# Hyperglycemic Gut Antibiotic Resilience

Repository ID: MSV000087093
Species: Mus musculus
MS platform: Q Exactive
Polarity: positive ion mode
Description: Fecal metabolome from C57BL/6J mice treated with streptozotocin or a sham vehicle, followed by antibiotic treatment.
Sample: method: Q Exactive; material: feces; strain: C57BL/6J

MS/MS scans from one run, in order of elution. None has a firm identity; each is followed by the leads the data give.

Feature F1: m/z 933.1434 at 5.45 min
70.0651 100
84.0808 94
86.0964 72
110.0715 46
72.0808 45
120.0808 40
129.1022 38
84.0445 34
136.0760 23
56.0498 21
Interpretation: Low-mass fragments fit 110.0715 C5H8N3+, 86.0964 C5H12N+, 84.0808 C5H10N+, 84.0445 C4H6NO+, 72.0808 C4H10N+, 70.0651 C4H8N+, 56.0498 C3H6N+. Often a marker: 110.0715 (histidine immonium), 86.0964 (leucine or isoleucine immonium), 84.0808 (lysine or pipecolate immonium); isomers are possible.

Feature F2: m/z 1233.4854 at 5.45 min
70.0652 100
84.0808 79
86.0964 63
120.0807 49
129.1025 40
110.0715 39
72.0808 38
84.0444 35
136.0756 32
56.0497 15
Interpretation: Low-mass fragments fit 110.0715 C5H8N3+, 86.0964 C5H12N+, 84.0808 C5H10N+, 84.0444 C4H6NO+, 72.0808 C4H10N+, 70.0652 C4H8N+, 56.0497 C3H6N+. Often a marker: 110.0715 (histidine immonium), 86.0964 (leucine or isoleucine immonium), 84.0808 (lysine or pipecolate immonium); isomers are possible.

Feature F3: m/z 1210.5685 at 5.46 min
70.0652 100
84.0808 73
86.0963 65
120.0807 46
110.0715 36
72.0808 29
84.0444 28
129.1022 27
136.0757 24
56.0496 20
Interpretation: Low-mass fragments fit 110.0715 C5H8N3+, 86.0963 C5H12N+, 84.0808 C5H10N+, 84.0444 C4H6NO+, 72.0808 C4H10N+, 70.0652 C4H8N+, 56.0496 C3H6N+. Often a marker: 110.0715 (histidine immonium), 86.0963 (leucine or isoleucine immonium), 84.0808 (lysine or pipecolate immonium); isomers are possible.

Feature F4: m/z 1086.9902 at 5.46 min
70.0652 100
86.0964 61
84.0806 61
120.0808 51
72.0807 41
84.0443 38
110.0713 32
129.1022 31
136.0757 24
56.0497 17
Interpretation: Low-mass fragments fit 110.0713 C5H8N3+, 86.0964 C5H12N+, 84.0806 C5H10N+, 84.0443 C4H6NO+, 72.0807 C4H10N+, 70.0652 C4H8N+, 56.0497 C3H6N+. Often a marker: 110.0713 (histidine immonium), 86.0964 (leucine or isoleucine immonium), 84.0806 (lysine or pipecolate immonium); isomers are possible.

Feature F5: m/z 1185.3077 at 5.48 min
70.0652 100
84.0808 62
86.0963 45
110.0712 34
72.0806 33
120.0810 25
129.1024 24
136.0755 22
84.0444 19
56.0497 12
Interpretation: Low-mass fragments fit 110.0712 C5H8N3+, 86.0963 C5H12N+, 84.0808 C5H10N+, 84.0444 C4H6NO+, 72.0806 C4H10N+, 70.0652 C4H8N+, 56.0497 C3H6N+. Often a marker: 110.0712 (histidine immonium), 86.0963 (leucine or isoleucine immonium), 84.0808 (lysine or pipecolate immonium); isomers are possible.

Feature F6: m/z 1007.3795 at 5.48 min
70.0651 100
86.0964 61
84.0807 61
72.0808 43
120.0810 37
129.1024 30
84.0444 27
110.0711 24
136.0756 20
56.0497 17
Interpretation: Low-mass fragments fit 110.0711 C5H8N3+, 86.0964 C5H12N+, 84.0807 C5H10N+, 84.0444 C4H6NO+, 72.0808 C4H10N+, 70.0651 C4H8N+, 56.0497 C3H6N+. Often a marker: 110.0711 (histidine immonium), 86.0964 (leucine or isoleucine immonium), 84.0807 (lysine or pipecolate immonium); isomers are possible.

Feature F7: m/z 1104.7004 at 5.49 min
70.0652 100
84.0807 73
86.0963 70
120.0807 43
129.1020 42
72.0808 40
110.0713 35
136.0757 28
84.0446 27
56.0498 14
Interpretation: Low-mass fragments fit 110.0713 C5H8N3+, 86.0963 C5H12N+, 84.0807 C5H10N+, 84.0446 C4H6NO+, 72.0808 C4H10N+, 70.0652 C4H8N+, 56.0498 C3H6N+. Often a marker: 110.0713 (histidine immonium), 86.0963 (leucine or isoleucine immonium), 84.0807 (lysine or pipecolate immonium); isomers are possible.

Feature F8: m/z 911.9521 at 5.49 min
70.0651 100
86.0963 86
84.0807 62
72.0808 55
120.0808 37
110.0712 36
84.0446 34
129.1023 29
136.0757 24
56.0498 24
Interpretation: Low-mass fragments fit 110.0712 C5H8N3+, 86.0963 C5H12N+, 84.0807 C5H10N+, 84.0446 C4H6NO+, 72.0808 C4H10N+, 70.0651 C4H8N+, 56.0498 C3H6N+. Often a marker: 110.0712 (histidine immonium), 86.0963 (leucine or isoleucine immonium), 84.0807 (lysine or pipecolate immonium); isomers are possible.

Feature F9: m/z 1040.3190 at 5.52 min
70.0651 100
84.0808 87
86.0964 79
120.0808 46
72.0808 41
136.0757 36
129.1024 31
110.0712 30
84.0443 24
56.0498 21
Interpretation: Low-mass fragments fit 110.0712 C5H8N3+, 86.0964 C5H12N+, 84.0808 C5H10N+, 84.0443 C4H6NO+, 72.0808 C4H10N+, 70.0651 C4H8N+, 56.0498 C3H6N+. Often a marker: 110.0712 (histidine immonium), 86.0964 (leucine or isoleucine immonium), 84.0808 (lysine or pipecolate immonium); isomers are possible.

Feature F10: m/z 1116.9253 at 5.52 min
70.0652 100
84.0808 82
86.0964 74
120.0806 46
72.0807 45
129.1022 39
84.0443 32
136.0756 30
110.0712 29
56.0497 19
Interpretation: Low-mass fragments fit 110.0712 C5H8N3+, 86.0964 C5H12N+, 84.0808 C5H10N+, 84.0443 C4H6NO+, 72.0807 C4H10N+, 70.0652 C4H8N+, 56.0497 C3H6N+. Often a marker: 110.0712 (histidine immonium), 86.0964 (leucine or isoleucine immonium), 84.0808 (lysine or pipecolate immonium); isomers are possible.

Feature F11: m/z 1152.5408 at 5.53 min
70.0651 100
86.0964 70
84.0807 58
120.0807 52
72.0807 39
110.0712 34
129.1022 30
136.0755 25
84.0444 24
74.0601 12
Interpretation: Low-mass fragments fit 110.0712 C5H8N3+, 86.0964 C5H12N+, 84.0807 C5H10N+, 84.0444 C4H6NO+, 74.0601 C3H8NO+, 72.0807 C4H10N+, 70.0651 C4H8N+. Often a marker: 110.0712 (histidine immonium), 86.0964 (leucine or isoleucine immonium), 84.0807 (lysine or pipecolate immonium); isomers are possible.

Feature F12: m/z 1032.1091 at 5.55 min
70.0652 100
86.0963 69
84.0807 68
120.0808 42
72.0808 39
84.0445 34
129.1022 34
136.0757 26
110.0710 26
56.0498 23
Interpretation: Low-mass fragments fit 110.0710 C5H8N3+, 86.0963 C5H12N+, 84.0807 C5H10N+, 84.0445 C4H6NO+, 72.0808 C4H10N+, 70.0652 C4H8N+, 56.0498 C3H6N+. Often a marker: 110.0710 (histidine immonium), 86.0963 (leucine or isoleucine immonium), 84.0807 (lysine or pipecolate immonium); isomers are possible.

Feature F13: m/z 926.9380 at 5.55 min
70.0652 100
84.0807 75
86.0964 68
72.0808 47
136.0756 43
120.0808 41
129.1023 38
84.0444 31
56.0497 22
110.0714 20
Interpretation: Low-mass fragments fit 110.0714 C5H8N3+, 86.0964 C5H12N+, 84.0807 C5H10N+, 84.0444 C4H6NO+, 72.0808 C4H10N+, 70.0652 C4H8N+, 56.0497 C3H6N+. Often a marker: 110.0714 (histidine immonium), 86.0964 (leucine or isoleucine immonium), 84.0807 (lysine or pipecolate immonium); isomers are possible.

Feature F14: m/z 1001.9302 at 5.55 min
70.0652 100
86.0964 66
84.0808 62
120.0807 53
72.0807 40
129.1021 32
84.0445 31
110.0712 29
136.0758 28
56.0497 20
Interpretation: Low-mass fragments fit 110.0712 C5H8N3+, 86.0964 C5H12N+, 84.0808 C5H10N+, 84.0445 C4H6NO+, 72.0807 C4H10N+, 70.0652 C4H8N+, 56.0497 C3H6N+. Often a marker: 110.0712 (histidine immonium), 86.0964 (leucine or isoleucine immonium), 84.0808 (lysine or pipecolate immonium); isomers are possible.

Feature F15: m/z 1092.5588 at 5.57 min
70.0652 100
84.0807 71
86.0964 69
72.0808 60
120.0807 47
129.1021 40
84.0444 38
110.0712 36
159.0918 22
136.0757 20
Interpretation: Low-mass fragments fit 159.0918 C10H11N2+, 110.0712 C5H8N3+, 86.0964 C5H12N+, 84.0807 C5H10N+, 84.0444 C4H6NO+, 72.0808 C4H10N+, 70.0652 C4H8N+. Often a marker: 159.0918 (tryptophan immonium), 110.0712 (histidine immonium), 86.0964 (leucine or isoleucine immonium); isomers are possible.
